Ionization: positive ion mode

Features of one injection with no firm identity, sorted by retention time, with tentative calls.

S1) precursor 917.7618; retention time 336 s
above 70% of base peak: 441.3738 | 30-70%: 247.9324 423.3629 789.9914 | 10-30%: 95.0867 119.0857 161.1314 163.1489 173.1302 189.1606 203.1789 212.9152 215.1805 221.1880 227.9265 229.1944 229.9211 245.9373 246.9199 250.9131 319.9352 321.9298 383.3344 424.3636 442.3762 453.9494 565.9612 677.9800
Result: Tentative composition C60H101O6+. Much of the strong signal is not assigned to this ion.

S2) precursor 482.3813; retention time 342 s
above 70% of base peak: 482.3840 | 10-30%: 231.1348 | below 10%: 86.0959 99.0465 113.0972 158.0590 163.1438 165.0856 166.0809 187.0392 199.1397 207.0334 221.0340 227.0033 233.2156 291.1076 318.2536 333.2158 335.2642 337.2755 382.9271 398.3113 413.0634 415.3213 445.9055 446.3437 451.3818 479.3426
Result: Fragments with one fitting formula: 163.1438 C7H19N2O2+, 86.0959 C5H12N+. Possible markers: 86.0959 (leucine or isoleucine immonium).

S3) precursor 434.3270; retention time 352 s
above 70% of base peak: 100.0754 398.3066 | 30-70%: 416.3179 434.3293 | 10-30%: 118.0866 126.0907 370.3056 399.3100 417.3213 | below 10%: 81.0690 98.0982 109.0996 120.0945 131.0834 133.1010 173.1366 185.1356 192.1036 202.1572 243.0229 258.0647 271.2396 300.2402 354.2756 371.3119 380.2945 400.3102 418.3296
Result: C26H44NO4+; most likely C26H43NO4 as [M+H]+. No structure assigned.

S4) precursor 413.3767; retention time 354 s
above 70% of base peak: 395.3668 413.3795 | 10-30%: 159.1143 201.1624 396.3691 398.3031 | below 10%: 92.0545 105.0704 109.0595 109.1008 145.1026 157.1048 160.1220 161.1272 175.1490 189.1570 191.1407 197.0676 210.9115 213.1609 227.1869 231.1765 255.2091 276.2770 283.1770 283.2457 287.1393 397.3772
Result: Tentative formulas, best first: C29H49O+ 0.88. Under C29H49O+: fragment formulas: 395.3668 C29H47+, 255.2091 C19H27+, 201.1624 C15H21+, 109.1008 C8H13+, 105.0704 C8H9+.

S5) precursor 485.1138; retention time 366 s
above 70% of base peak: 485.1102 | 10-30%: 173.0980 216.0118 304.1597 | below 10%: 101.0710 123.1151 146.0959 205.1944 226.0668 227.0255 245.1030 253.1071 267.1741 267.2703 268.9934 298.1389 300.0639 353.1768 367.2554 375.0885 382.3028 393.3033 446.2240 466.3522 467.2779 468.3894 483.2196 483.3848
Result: Tentative composition C23H21F3N2NaO3S+. Another ion of the same compound would help confirm this.

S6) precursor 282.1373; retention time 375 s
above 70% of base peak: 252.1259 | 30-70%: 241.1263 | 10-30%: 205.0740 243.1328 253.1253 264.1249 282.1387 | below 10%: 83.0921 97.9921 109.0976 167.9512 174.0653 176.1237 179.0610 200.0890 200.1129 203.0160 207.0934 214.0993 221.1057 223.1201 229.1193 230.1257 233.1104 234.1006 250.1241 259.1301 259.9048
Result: Precursor loses H2O to 264.1249, CH2O to 252.1259.

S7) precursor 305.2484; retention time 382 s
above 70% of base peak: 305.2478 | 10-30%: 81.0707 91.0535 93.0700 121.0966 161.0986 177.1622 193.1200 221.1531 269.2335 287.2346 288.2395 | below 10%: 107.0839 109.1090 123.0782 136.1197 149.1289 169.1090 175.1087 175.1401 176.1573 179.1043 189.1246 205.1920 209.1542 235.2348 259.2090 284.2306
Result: Tentative composition C20H33O2+.

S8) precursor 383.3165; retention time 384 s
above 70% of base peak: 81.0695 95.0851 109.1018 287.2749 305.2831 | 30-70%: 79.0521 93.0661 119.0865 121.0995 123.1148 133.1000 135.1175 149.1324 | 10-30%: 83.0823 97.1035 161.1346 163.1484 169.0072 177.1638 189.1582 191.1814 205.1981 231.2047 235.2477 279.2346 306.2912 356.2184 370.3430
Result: Composition C23H43O4+; not identified further.

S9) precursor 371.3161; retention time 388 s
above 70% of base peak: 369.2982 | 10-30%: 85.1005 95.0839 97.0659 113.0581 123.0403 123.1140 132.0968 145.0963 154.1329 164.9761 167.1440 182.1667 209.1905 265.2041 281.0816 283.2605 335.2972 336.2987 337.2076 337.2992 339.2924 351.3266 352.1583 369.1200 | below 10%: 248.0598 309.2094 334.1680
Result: Tentative composition C22H43O4+.

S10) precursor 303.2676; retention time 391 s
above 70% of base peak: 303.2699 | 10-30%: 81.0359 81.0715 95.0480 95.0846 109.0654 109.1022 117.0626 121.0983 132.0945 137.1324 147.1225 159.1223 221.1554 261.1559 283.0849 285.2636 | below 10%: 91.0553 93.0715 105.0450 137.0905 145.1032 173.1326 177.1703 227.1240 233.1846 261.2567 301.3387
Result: Precursor loses C2H2O to 261.2567. Fragments with one fitting formula: 173.1326 C13H17+, 137.1324 C10H17+, 95.0846 C7H11+.

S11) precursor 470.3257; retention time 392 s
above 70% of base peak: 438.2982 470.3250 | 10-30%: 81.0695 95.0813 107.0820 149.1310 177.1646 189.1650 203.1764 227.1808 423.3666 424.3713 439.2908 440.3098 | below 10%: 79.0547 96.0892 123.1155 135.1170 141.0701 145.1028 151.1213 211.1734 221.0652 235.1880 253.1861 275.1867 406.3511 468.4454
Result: Tentative composition C27H45NNaO4+. Another ion of the same compound would help confirm this.

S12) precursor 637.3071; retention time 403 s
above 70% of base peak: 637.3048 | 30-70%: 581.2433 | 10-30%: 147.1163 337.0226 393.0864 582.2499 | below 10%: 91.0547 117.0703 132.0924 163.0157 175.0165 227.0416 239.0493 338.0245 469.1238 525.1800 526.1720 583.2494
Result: Tentative composition C33H51O8P2+. Estimated probability 0.58.
Possible structures for C33H50O8P2 [M+H]+ (probability): CC(C)(C)c1ccc(OP2(=O)OCC3(CO2)COP(=O)(Oc2ccc(C(C)(C)C)cc2C(C)(C)C)OC3)c(C(C)(C)C)c1 0.47 | other 0.53
Peak formulas, by exact mass: 637.3048 = C33H51O8P2+ precursor | 582.2499 = C29H44O8P2+• | 581.2433 = C29H43O8P2+ | 525.1800 = C25H35O8P2+ | 393.0864 = C15H23O8P2+ | 337.0226 = C11H15O8P2+ | 163.0157 = C5H8O4P+ | 147.1163 = C11H15+

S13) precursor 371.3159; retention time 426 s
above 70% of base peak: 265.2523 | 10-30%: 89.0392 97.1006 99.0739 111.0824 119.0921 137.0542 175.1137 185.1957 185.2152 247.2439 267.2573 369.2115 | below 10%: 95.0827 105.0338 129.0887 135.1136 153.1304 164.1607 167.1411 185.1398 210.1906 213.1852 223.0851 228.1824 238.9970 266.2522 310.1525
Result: Composition C22H43O4+; not identified further. Much of the strong signal is not assigned to this ion.

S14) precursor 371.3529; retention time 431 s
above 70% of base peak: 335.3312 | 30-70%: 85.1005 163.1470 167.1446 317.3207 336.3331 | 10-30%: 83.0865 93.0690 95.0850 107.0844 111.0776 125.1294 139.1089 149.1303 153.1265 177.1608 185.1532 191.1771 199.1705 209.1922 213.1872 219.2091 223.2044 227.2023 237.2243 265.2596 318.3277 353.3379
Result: Tentative composition C23H47O3+.

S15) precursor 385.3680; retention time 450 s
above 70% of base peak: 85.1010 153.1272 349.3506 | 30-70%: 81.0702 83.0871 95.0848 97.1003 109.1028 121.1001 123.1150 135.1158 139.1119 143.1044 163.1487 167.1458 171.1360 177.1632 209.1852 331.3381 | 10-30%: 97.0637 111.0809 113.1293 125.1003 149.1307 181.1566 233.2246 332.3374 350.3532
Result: Tentative composition C24H49O3+. This scan alone may not settle the call.

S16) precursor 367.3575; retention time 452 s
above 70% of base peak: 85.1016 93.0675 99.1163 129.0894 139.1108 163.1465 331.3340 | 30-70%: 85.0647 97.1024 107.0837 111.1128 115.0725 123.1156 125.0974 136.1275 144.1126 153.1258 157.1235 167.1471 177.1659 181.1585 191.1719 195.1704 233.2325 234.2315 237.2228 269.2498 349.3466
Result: Composition C24H47O2+; not identified further.

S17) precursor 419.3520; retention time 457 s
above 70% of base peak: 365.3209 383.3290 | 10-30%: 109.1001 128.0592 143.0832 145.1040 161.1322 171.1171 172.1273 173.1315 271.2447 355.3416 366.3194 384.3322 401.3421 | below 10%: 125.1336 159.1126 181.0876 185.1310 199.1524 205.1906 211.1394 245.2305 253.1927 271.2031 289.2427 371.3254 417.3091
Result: Precursor loses 2 H2O to 383.3290. Tentative formulas, best first: C27H47O3+ 0.92. Under C27H47O3+: assigned ions: 401.3421 C27H45O2+, 383.3290 C27H43O+, 365.3209 C27H41+, 173.1315 C13H17+, 171.1171 C13H15+, 161.1322 C12H17+, 109.1001 C8H13+. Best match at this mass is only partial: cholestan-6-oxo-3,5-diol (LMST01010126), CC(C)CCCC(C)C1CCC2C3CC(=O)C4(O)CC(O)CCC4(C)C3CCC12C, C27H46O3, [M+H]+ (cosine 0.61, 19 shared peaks).

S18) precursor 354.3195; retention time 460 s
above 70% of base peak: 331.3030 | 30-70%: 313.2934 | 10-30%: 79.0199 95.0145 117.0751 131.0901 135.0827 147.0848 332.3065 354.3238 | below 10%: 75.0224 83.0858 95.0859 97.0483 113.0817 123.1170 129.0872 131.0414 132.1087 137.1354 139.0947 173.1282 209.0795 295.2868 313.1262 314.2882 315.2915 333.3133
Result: Fragments with one fitting formula: 123.1170 C9H15+, 113.0817 C4H9N4+, 95.0859 C7H11+.

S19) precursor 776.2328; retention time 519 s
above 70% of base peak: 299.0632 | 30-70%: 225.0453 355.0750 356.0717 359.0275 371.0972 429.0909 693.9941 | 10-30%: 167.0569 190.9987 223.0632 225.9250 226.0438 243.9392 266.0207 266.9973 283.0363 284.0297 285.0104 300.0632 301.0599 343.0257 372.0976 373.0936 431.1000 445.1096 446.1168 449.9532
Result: Reads as siloxane background ion. Estimated probability 0.95.

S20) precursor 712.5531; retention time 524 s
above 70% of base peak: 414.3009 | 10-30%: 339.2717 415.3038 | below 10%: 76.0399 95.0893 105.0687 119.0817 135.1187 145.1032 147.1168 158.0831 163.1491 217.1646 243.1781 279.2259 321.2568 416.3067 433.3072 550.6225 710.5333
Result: Tentative composition C44H74NO6+. This scan alone may not settle the call. Estimated probability 0.78.
Peak formulas, by exact mass: 414.3009 = C26H40NO3+ | 105.0687 = C8H9+

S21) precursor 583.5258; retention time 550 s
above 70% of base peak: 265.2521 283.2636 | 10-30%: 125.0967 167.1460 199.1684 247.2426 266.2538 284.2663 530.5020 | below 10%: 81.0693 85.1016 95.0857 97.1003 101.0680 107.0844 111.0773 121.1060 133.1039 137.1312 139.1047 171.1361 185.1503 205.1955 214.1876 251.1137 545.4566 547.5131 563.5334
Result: Fragments with one fitting formula: 97.1003 C7H13+, 85.1016 C6H13+, 81.0693 C6H9+.
